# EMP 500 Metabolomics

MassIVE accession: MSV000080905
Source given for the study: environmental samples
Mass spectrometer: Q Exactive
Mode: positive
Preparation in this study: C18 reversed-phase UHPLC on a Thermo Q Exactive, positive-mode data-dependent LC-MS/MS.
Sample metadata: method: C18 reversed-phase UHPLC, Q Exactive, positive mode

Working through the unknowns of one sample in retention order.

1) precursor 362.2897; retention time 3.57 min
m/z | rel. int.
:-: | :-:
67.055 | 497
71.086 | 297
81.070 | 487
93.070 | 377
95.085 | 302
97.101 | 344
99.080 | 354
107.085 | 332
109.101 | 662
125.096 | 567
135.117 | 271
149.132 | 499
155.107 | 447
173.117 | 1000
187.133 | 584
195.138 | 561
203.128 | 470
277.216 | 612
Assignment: Ion C19H40NO5+, likely [M+NH4]+ of C19H36O5; structure open. Likely class: Fatty Acyls.
Annotated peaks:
67.055: C5H7+
71.086: C5H11+
81.070: C6H9+
93.070: C7H9+
95.085: C7H11+
97.101: C7H13+
99.080: C6H11O+
107.085: C8H11+
109.101: C8H13+
125.096: C8H13O+
135.117: C10H15+
149.132: C11H17+
155.107: C9H15O2+
173.117: C9H17O3+ (C10H23NO2 lost)
187.133: C10H19O3+ (C9H21NO2 lost)
195.138: C12H19O2+ (C7H21NO3 lost)
203.128: C10H19O4+ (C9H21NO lost)
277.216: C18H29O2+ (CH11NO3 lost)

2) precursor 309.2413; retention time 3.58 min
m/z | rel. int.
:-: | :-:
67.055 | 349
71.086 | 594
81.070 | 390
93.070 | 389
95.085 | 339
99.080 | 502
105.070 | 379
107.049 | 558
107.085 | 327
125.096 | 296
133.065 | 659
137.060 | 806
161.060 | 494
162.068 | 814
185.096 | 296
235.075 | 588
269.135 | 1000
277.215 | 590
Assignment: Ion C19H33O3+, likely [M+H]+ of C19H32O3; structure open.
Annotated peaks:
67.055: C5H7+
71.086: C5H11+
81.070: C6H9+
93.070: C7H9+
95.085: C7H11+
99.080: C6H11O+
105.070: C8H9+
107.049: C7H7O+
107.085: C8H11+
125.096: C8H13O+ (C11H20O2 lost)
133.065: C9H9O+ (C10H24O2 lost)
137.060: C8H9O2+ (C11H24O lost)
277.215: C18H29O2+ (CH4O lost)

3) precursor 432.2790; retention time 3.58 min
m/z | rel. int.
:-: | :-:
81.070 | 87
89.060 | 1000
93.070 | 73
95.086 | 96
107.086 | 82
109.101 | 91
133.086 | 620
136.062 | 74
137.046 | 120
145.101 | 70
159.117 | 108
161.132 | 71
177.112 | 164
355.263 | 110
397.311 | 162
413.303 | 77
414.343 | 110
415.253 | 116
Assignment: Tentatively Nonaethylene glycol, OCCOCCOCCOCCOCCOCCOCCOCCOCCO (C18H38O10, [M+NH4]+). Likely class: Organooxygen compounds. This scan alone may not settle the call.
Candidates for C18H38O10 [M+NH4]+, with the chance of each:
Nonaethylene glycol, OCCOCCOCCOCCOCCOCCOCCOCCOCCO: 0.64
not listed: 0.36
Annotated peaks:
81.070: C6H9+
89.060: C4H9O2+
93.070: C7H9+
95.086: C7H11+
107.086: C8H11+
109.101: C8H13+
133.086: C6H13O3+
145.101: C11H13+
159.117: C12H15+
161.132: C12H17+
177.112: C8H17O4+
415.253: C18H39O10+ (NH3 lost)

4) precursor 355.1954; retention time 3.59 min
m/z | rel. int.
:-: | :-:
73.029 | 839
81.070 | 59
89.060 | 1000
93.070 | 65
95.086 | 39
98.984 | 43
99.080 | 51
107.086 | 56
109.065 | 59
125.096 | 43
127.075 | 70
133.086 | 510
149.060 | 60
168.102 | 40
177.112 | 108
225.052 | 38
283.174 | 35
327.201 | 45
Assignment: Ion C15H31O9+, likely [M+H]+ of C15H30O9; structure open.
Candidates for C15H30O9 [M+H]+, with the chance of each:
O=COCCOCCOCCOCCOCCOCCOCCO (in silico): 0.13
O=C(O)CCOCCOCCOCCOCCOCCOCCO: 0.07
not listed: 0.80
Annotated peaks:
73.029: C3H5O2+
81.070: C6H9+
89.060: C4H9O2+
93.070: C7H9+
99.080: C6H11O+
107.086: C8H11+
109.065: C7H9O+
125.096: C8H13O+
127.075: C7H11O2+
133.086: C6H13O3+
149.060: C9H9O2+
177.112: C8H17O4+ (C7H14O5 lost)
327.201: C14H31O8+ (CO lost)

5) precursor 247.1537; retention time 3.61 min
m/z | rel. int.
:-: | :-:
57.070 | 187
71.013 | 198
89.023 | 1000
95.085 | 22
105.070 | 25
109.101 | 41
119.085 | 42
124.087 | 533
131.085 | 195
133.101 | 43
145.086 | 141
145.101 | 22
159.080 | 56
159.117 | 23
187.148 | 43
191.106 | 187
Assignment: Tentatively dibutyl (s)-malate, CCCCOC(=O)CC(O)C(=O)OCCCC (C12H22O5, [M+H]+).
Candidates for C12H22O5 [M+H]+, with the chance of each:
dibutyl (s)-malate, CCCCOC(=O)CC(O)C(=O)OCCCC: 0.64
not listed: 0.36
Annotated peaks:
57.070: C4H9+ (C8H14O5 lost)
71.013: C3H3O2+ (C9H20O3 lost)
89.023: C3H5O3+ (C9H18O2 lost)
109.101: C8H13+ (C4H10O5 lost)
119.085: C9H11+ (C3H12O5 lost)
131.085: C10H11+ (C2H12O5 lost)
133.101: C10H13+ (C2H10O5 lost)
145.086: C7H13O3+ (C5H10O2 lost)
159.080: C11H11O+ (CH12O4 lost)

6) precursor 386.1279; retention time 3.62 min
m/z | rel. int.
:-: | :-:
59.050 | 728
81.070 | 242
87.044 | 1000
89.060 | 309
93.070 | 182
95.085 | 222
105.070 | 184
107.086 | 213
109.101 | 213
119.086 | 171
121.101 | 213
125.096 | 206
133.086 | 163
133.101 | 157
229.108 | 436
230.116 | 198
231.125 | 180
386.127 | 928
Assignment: Ion C18H20N5O3S+, likely [M+H]+ of C18H19N5O3S; structure open. This scan alone may not settle the call.
Candidates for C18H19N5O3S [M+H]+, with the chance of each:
Nc1ccc(S(=O)(=O)Nc2nc3ccccc3nc2N2CCOCC2)cc1: 0.33
not listed: 0.67
Annotated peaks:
59.050: C3H7O+
81.070: C6H9+
87.044: C4H7O2+
93.070: C7H9+
95.085: C7H11+
105.070: C8H9+
107.086: C8H11+
109.101: C8H13+
119.086: C9H11+
121.101: C9H13+
125.096: C8H13O+
133.101: C10H13+
229.108: C12H13N4O+ (C6H7NO2S lost)
230.116: C12H14N4O+•
231.125: C12H15N4O+ (C6H5NO2S lost)
386.127: C18H20N5O3S+ (precursor)

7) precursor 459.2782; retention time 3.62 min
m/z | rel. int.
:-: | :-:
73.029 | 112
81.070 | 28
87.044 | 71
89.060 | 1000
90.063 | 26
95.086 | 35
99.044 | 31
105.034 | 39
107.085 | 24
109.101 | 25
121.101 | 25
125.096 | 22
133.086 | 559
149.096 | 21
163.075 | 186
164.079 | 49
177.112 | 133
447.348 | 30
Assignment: Tentatively decaethylene glycol, OCCOCCOCCOCCOCCOCCOCCOCCOCCOCCO (C20H42O11, [M+H]+). Likely class: Organooxygen compounds.
Candidates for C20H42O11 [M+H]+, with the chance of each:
decaethylene glycol, OCCOCCOCCOCCOCCOCCOCCOCCOCCOCCO: 0.65
not listed: 0.35
Annotated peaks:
73.029: C3H5O2+
87.044: C4H7O2+
89.060: C4H9O2+
133.086: C6H13O3+
163.075: C10H11O2+
177.112: C8H17O4+

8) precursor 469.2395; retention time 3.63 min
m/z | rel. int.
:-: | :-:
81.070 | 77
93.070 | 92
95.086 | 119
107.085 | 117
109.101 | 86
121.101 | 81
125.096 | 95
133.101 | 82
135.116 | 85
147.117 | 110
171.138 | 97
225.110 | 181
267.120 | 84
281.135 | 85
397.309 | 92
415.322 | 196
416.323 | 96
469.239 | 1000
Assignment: Ion C22H38NaO9+, likely [M+Na]+ of C22H38O9; structure open. This scan alone may not settle the call.
Annotated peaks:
81.070: C6H9+
93.070: C7H9+
95.086: C7H11+
107.085: C8H11+
109.101: C8H13+
121.101: C9H13+
125.096: C8H13O+
133.101: C10H13+
135.116: C10H15+
147.117: C11H15+
171.138: C10H19O2+
225.110: C10H18NaO4+
267.120: C12H20NaO5+
281.135: C13H22NaO5+ (C9H16O4 lost)
469.239: C22H38NaO9+ (precursor)

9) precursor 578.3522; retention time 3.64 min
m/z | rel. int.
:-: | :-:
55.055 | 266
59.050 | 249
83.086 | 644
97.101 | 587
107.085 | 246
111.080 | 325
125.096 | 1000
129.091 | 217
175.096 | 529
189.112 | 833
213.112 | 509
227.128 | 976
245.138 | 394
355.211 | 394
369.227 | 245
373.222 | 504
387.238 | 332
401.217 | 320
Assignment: Tentative composition C28H52NO11+.
Annotated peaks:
55.055: C4H7+
59.050: C3H7O+
83.086: C6H11+
97.101: C7H13+
107.085: C8H11+
111.080: C7H11O+
125.096: C8H13O+
129.091: C7H13O2+
175.096: C8H15O4+
189.112: C9H17O4+
213.112: C11H17O4+
227.128: C12H19O4+
245.138: C12H21O5+
355.211: C19H31O6+
369.227: C20H33O6+
373.222: C19H33O7+
387.238: C20H35O7+ (C8H17NO4 lost)
401.217: C20H33O8+ (C8H19NO3 lost)

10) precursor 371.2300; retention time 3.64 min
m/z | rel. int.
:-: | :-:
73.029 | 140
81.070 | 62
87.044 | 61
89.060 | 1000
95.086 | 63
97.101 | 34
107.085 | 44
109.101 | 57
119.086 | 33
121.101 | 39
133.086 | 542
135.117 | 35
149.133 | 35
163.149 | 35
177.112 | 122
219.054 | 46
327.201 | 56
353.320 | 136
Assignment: [M+H]+ of C16H34O9; probably Octaethylene glycol, OCCOCCOCCOCCOCCOCCOCCOCCO or a near isomer.
Candidates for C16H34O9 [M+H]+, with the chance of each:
Octaethylene glycol, OCCOCCOCCOCCOCCOCCOCCOCCO: 0.43
not listed: 0.57
Annotated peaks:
73.029: C3H5O2+
81.070: C6H9+
87.044: C4H7O2+
89.060: C4H9O2+
95.086: C7H11+
107.085: C8H11+
109.101: C8H13+
133.086: C6H13O3+
177.112: C8H17O4+ (C8H18O5 lost)
327.201: C14H31O8+ (C2H4O lost)

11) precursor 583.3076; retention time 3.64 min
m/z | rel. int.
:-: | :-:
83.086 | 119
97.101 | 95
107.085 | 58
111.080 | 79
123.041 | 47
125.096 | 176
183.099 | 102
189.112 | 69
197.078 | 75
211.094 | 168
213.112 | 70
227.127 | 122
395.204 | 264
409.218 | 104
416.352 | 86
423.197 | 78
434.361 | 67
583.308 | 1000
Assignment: Tentative composition C28H48NaO11+.
Annotated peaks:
83.086: C6H11+
97.101: C7H13+
107.085: C8H11+
111.080: C7H11O+
123.041: C5H8NaO2+
125.096: C8H13O+
183.099: C8H16NaO3+
189.112: C9H17O4+
197.078: C8H14NaO4+
211.094: C9H16NaO4+
213.112: C11H17O4+
227.127: C12H19O4+
395.204: C19H32NaO7+ (C9H16O4 lost)
409.218: C20H34NaO7+ (C8H14O4 lost)
423.197: C20H32NaO8+ (C8H16O3 lost)
583.308: C28H48NaO11+ (precursor)

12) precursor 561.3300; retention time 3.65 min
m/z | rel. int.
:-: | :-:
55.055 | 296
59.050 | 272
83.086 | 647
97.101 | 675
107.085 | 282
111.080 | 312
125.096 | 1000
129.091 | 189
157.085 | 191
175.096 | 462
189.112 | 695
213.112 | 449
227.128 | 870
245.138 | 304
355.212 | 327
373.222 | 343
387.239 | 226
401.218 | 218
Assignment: Tentative composition C28H49O11+.
Annotated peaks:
55.055: C4H7+
59.050: C3H7O+
83.086: C6H11+
97.101: C7H13+
107.085: C8H11+
111.080: C7H11O+
125.096: C8H13O+
129.091: C7H13O2+
157.085: C8H13O3+
175.096: C8H15O4+
189.112: C9H17O4+
213.112: C11H17O4+
227.128: C12H19O4+
245.138: C12H21O5+
355.212: C19H31O6+
373.222: C19H33O7+ (C9H16O4 lost)
387.239: C20H35O7+ (C8H14O4 lost)
401.218: C20H33O8+ (C8H16O3 lost)

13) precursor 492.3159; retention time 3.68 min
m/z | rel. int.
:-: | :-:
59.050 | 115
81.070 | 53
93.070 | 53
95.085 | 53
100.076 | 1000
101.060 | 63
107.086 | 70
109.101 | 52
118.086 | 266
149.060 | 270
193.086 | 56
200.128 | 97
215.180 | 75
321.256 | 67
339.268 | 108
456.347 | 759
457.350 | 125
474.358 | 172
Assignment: Tentative composition C24H46NO9+. This scan alone may not settle the call.
Annotated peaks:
59.050: C3H7O+
81.070: C6H9+
93.070: C7H9+
95.085: C7H11+
101.060: C5H9O2+
107.086: C8H11+
109.101: C8H13+
149.060: C9H9O2+
193.086: C11H13O3+
200.128: C10H18NO3+
215.180: C16H23+

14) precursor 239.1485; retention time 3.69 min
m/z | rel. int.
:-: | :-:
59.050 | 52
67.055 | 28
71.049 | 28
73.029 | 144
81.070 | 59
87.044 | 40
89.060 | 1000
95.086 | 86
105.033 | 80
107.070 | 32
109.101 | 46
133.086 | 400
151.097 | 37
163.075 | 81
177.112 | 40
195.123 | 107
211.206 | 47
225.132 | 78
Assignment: [M+H]+ of C10H22O6; probably pentaethylene glycol, OCCOCCOCCOCCOCCO or a near isomer. Likely class: Organooxygen compounds.
Candidates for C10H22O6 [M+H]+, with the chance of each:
pentaethylene glycol, OCCOCCOCCOCCOCCO: 0.42
not listed: 0.58
Annotated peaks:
59.050: C3H7O+ (C7H16O5 lost)
73.029: C3H5O2+ (C7H18O4 lost)
81.070: C6H9+ (C4H14O6 lost)
89.060: C4H9O2+ (C6H14O4 lost)
95.086: C7H11+ (C3H12O6 lost)
105.033: C7H5O+ (C3H18O5 lost)
109.101: C8H13+ (C2H10O6 lost)
133.086: C6H13O3+ (C4H10O3 lost)
195.123: C8H19O5+ (C2H4O lost)
225.132: C9H21O6+ (CH2 lost)

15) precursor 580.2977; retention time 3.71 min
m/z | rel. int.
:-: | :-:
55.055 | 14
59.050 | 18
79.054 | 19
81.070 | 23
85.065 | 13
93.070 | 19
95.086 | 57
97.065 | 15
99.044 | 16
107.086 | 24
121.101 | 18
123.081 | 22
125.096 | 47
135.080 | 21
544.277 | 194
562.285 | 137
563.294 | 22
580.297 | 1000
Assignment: Tentative composition C26H46NO13+. This scan alone may not settle the call.
Annotated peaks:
55.055: C4H7+
59.050: C3H7O+
79.054: C6H7+
81.070: C6H9+
85.065: C5H9O+
93.070: C7H9+
95.086: C7H11+
97.065: C6H9O+
99.044: C5H7O2+
107.086: C8H11+
121.101: C9H13+
123.081: C8H11O+
125.096: C8H13O+
135.080: C9H11O+
544.277: C26H42NO11+ (2 H2O lost)
562.285: C26H44NO12+ (H2O lost)
563.294: C26H45NO12+•
580.297: C26H46NO13+ (precursor)

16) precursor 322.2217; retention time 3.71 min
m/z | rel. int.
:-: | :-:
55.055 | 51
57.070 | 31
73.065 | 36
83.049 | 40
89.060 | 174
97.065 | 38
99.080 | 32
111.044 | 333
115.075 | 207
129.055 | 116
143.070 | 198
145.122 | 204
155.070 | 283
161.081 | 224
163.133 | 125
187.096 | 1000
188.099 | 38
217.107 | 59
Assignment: Composition C15H32NO6+; not identified further.
Annotated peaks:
55.055: C4H7+
83.049: C5H7O+
89.060: C4H9O2+
111.044: C6H7O2+
115.075: C6H11O2+
129.055: C6H9O3+ (C9H23NO3 lost)
143.070: C7H11O3+ (C8H21NO3 lost)
145.122: C8H17O2+ (C7H15NO4 lost)
155.070: C8H11O3+ (C7H21NO3 lost)
161.081: C7H13O4+ (C8H19NO2 lost)
163.133: C8H19O3+ (C7H13NO3 lost)

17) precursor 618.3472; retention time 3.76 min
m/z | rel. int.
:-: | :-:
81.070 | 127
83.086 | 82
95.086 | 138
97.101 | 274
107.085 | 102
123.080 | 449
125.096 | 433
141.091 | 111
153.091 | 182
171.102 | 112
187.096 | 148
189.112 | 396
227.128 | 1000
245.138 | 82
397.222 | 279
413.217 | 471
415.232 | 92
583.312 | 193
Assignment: Tentative composition C30H52NO12+. This ion alone may not settle the call.
Annotated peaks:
81.070: C6H9+
83.086: C6H11+
95.086: C7H11+
97.101: C7H13+
107.085: C8H11+
123.080: C8H11O+
125.096: C8H13O+
141.091: C8H13O2+
153.091: C9H13O2+
171.102: C9H15O3+
187.096: C9H15O4+
189.112: C9H17O4+
227.128: C12H19O4+
245.138: C12H21O5+
397.222: C21H33O7+
413.217: C21H33O8+
415.232: C21H35O8+
583.312: C30H47O11+ (H2O + NH3 lost)

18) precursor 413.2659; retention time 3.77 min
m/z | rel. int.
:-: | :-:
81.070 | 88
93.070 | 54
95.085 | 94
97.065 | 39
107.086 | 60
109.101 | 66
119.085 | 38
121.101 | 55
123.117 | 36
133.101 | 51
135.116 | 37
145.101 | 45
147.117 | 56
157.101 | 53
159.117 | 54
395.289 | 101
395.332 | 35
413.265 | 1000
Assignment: Composition C24H38NaO4+; not identified further. Possibly formed in the source.
Annotated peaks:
81.070: C6H9+
93.070: C7H9+
95.085: C7H11+
97.065: C6H9O+
107.086: C8H11+
109.101: C8H13+
119.085: C9H11+
121.101: C9H13+
123.117: C9H15+
133.101: C10H13+
135.116: C10H15+
145.101: C11H13+
147.117: C11H15+
157.101: C12H13+
159.117: C12H15+
413.265: C24H38NaO4+ (precursor)

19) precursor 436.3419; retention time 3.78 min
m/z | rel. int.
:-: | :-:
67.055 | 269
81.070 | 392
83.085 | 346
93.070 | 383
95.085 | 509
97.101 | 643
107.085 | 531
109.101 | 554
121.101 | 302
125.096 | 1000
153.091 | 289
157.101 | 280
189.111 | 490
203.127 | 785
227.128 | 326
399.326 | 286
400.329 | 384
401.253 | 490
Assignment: Tentative composition C26H46NO4+.
Candidates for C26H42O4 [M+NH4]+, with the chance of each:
Maxacalcitol, C=C1C(=CC=C2CCCC3(C)C2CCC3C(C)OCCC(C)(C)O)CC(O)CC1O: 0.26
C=C1C(=CC=C2CCCC3(C)C2CCC3C(C)COCC(C)(C)O)CC(O)CC1O: 0.04
not listed: 0.70
Annotated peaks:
67.055: C5H7+
81.070: C6H9+
83.085: C6H11+
93.070: C7H9+
95.085: C7H11+
97.101: C7H13+
107.085: C8H11+
109.101: C8H13+
121.101: C9H13+
125.096: C8H13O+
153.091: C9H13O2+
157.101: C12H13+
189.111: C9H17O4+
203.127: C10H19O4+
227.128: C12H19O4+

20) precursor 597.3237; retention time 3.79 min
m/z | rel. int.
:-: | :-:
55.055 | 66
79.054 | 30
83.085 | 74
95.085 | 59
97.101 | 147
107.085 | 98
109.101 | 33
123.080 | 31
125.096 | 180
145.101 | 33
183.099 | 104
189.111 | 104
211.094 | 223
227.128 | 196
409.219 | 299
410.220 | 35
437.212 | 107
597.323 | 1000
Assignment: Tentative composition C29H50NaO11+.
Annotated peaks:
55.055: C4H7+
79.054: C6H7+
83.085: C6H11+
95.085: C7H11+
97.101: C7H13+
107.085: C8H11+
109.101: C8H13+
123.080: C8H11O+
125.096: C8H13O+
145.101: C11H13+
183.099: C8H16NaO3+
189.111: C9H17O4+
211.094: C9H16NaO4+
227.128: C12H19O4+
409.219: C20H34NaO7+ (C9H16O4 lost)
437.212: C21H34NaO8+ (C8H16O3 lost)
597.323: C29H50NaO11+ (precursor)

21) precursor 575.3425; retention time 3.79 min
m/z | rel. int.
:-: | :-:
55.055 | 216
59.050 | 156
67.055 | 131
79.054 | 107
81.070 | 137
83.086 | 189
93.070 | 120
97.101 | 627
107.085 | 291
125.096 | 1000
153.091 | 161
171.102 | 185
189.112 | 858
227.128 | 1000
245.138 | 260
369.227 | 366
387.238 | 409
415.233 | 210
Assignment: Tentative composition C29H51O11+.
Annotated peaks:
55.055: C4H7+
59.050: C3H7O+
67.055: C5H7+
79.054: C6H7+
81.070: C6H9+
83.086: C6H11+
93.070: C7H9+
97.101: C7H13+
107.085: C8H11+
125.096: C8H13O+
153.091: C9H13O2+
171.102: C9H15O3+
189.112: C9H17O4+
227.128: C12H19O4+
245.138: C12H21O5+
369.227: C20H33O6+
387.238: C20H35O7+ (C9H16O4 lost)
415.233: C21H35O8+ (C8H16O3 lost)

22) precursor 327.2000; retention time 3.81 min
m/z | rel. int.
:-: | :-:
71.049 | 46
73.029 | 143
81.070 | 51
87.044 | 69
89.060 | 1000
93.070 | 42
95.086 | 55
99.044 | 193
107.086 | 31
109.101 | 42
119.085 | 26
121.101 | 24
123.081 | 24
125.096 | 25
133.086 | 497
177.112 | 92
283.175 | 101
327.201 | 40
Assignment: Likely heptaethylene glycol, OCCOCCOCCOCCOCCOCCOCCO (C14H30O8, [M+H]+). Likely class: Organooxygen compounds.
Candidates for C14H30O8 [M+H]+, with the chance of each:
heptaethylene glycol, OCCOCCOCCOCCOCCOCCOCCO: 0.71
not listed: 0.29
Annotated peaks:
71.049: C4H7O+
73.029: C3H5O2+
81.070: C6H9+
87.044: C4H7O2+
89.060: C4H9O2+ (*CCOCCO)
93.070: C7H9+
95.086: C7H11+
99.044: C5H7O2+
109.101: C8H13+
133.086: C6H13O3+ (*CCOCCOCCO)
177.112: C8H17O4+ (*CCOCCOCCOCCO)
283.175: C12H27O7+ (C2H4O lost)
327.201: C14H31O8+ (precursor)

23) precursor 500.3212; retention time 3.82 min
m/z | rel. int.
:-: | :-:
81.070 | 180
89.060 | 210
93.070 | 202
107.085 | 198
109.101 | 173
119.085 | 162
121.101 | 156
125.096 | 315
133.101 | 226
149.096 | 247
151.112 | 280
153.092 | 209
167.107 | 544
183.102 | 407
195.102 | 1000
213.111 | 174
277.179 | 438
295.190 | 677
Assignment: Ion C26H46NO8+, likely [M+NH4]+ of C26H42O8; structure open. This scan alone may not settle the call.
Annotated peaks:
81.070: C6H9+
89.060: C4H9O2+
93.070: C7H9+
107.085: C8H11+
109.101: C8H13+
119.085: C9H11+
121.101: C9H13+
125.096: C8H13O+
133.101: C10H13+
149.096: C10H13O+
151.112: C10H15O+
153.092: C9H13O2+
167.107: C10H15O2+
183.102: C10H15O3+
195.102: C11H15O3+
213.111: C11H17O4+
277.179: C17H25O3+
295.190: C17H27O4+

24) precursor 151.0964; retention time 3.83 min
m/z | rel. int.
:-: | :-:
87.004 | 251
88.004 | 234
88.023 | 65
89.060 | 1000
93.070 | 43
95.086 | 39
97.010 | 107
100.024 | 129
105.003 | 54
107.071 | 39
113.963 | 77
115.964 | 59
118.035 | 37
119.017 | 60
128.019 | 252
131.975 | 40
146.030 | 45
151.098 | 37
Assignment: Likely Triethylene glycol, OCCOCCOCCO (C6H14O4, [M+H]+).
Candidates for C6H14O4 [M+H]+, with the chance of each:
Triethylene glycol, OCCOCCOCCO: 0.70
not listed: 0.30
Annotated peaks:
89.060: C4H9O2+ (*CCOCCO)
151.098: C6H15O4+ (precursor)

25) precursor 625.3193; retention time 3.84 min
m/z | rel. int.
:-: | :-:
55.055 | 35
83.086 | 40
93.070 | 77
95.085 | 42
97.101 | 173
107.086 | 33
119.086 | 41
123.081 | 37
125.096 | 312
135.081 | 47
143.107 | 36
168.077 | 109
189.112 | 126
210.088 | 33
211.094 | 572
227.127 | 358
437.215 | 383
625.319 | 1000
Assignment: Tentative composition C30H50NaO12+.
Annotated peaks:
55.055: C4H7+
83.086: C6H11+
93.070: C7H9+
95.085: C7H11+
97.101: C7H13+
107.086: C8H11+
119.086: C9H11+
123.081: C8H11O+
125.096: C8H13O+
135.081: C9H11O+
143.107: C8H15O2+
189.112: C9H17O4+
211.094: C9H16NaO4+
227.127: C12H19O4+
625.319: C30H50NaO12+ (precursor)
